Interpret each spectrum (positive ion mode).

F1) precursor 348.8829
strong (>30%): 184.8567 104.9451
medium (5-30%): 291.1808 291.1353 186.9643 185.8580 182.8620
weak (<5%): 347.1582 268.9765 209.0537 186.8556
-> Likely inorganic or metal-containing ion. Eluted at 7.2 min.

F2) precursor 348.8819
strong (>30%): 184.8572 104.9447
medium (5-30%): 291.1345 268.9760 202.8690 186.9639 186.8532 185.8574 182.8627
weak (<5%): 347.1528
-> Likely inorganic or metal-containing ion. Eluted at 7.3 min.

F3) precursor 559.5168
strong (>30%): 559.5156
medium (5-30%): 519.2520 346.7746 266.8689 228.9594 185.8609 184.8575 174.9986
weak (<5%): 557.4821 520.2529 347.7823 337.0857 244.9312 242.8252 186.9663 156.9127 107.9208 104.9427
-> Likely inorganic or metal-containing ion. Eluted at 7.3 min.

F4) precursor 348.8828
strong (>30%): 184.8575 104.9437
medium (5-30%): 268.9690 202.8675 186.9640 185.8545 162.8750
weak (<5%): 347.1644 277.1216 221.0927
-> Likely inorganic or metal-containing ion. Eluted at 7.3 min.

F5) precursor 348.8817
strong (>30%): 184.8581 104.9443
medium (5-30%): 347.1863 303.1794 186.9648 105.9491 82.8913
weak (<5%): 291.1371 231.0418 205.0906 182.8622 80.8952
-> Likely inorganic or metal-containing ion. Eluted at 7.4 min.

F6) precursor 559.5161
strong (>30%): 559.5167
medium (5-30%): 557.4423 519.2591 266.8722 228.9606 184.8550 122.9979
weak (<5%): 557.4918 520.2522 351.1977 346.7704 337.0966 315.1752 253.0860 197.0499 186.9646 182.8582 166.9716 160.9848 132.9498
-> Likely inorganic or metal-containing ion. A better scan would help confirm this. Eluted at 7.4 min.

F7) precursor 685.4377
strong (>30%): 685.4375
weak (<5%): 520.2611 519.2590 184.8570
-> Ion formula probably C42H63NaO4P+. This ion alone may not settle the call. Eluted at 7.4 min.

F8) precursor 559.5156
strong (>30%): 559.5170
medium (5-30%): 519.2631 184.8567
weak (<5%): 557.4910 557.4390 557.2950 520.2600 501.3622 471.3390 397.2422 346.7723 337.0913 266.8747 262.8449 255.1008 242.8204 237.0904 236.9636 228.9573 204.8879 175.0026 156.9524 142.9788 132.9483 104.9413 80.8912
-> Likely inorganic or metal-containing ion. A better scan would help confirm this. Eluted at 7.4 min.

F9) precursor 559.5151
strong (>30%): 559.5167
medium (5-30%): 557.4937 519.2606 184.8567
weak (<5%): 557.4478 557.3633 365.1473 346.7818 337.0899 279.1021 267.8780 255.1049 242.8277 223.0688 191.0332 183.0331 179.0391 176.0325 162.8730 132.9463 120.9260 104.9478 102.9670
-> Likely inorganic or metal-containing ion. A better scan would help confirm this. Eluted at 7.4 min.

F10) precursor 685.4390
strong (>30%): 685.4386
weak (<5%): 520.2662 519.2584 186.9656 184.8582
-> Ion formula probably C42H63NaO4P+. This ion alone may not settle the call. Eluted at 7.4 min.

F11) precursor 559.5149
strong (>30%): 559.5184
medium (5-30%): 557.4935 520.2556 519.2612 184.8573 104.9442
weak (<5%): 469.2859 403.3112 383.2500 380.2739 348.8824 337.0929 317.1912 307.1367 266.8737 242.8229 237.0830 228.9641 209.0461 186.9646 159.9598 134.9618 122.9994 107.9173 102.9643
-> Likely inorganic or metal-containing ion. A better scan would help confirm this. Eluted at 7.4 min.

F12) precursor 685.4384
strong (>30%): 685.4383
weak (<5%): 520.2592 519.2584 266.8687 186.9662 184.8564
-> Ion formula probably C42H63NaO4P+. This ion alone may not settle the call. Eluted at 7.5 min.

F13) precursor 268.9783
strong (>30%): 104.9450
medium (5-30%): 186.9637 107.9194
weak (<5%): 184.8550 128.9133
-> Likely inorganic or metal-containing ion. Eluted at 7.5 min.

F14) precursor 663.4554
strong (>30%): 607.3926 [C38H56O4P+ (loss of C4H8)] 551.3276 [C34H48O4P+] 495.2629 [C30H40O4P+]
medium (5-30%): 663.4595 [C42H64O4P+ (precursor)] 608.3943 552.3298 497.2677 496.2671 440.2015 439.1953
weak (<5%): 609.3843 553.3321 383.1306
-> Likely Tris(2,4-di-tert-butylphenyl)phosphate, CC(C)(C)c1ccc(OP(=O)(Oc2ccc(C(C)(C)C)cc2C(C)(C)C)Oc2ccc(C(C)(C)C)cc2C(C)(C)C)c(C(C)(C)C)c1 (C42H63O4P, [M+H]+). Class: Organic phosphoric acids and derivatives. Eluted at 8.4 min.
Chance of each structure for C42H63O4P [M+H]+: Tris(2,4-di-tert-butylphenyl)phosphate, CC(C)(C)c1ccc(OP(=O)(Oc2ccc(C(C)(C)C)cc2C(C)(C)C)Oc2ccc(C(C)(C)C)cc2C(C)(C)C)c(C(C)(C)C)c1 84%; none of these 16%

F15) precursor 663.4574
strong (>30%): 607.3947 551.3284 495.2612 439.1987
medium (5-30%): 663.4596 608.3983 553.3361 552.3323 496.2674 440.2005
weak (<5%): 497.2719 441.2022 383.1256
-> Composition C42H64O4P+; not identified further. A better scan would help confirm this. Eluted at 8.4 min.

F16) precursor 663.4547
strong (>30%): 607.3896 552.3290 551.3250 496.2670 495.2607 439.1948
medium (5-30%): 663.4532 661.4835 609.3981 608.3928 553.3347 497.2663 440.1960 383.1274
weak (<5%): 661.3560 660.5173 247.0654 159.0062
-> Composition C42H64O4P+; not identified further. A better scan would help confirm this. Some main peaks are unassigned, so the spectrum may be mixed. Eluted at 8.5 min.

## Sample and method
Sample origin: Bacteroides thetaiotaomicron
Acquired on: impact HD
Medium: diluted BHI
Setting: anaerobic
Treatment: coffee extract
Extract: 50% methanol-water
Strain: VPI-5482
Time: 48 h
Data set: Human Gut Bacteria Pilot Biotransformation
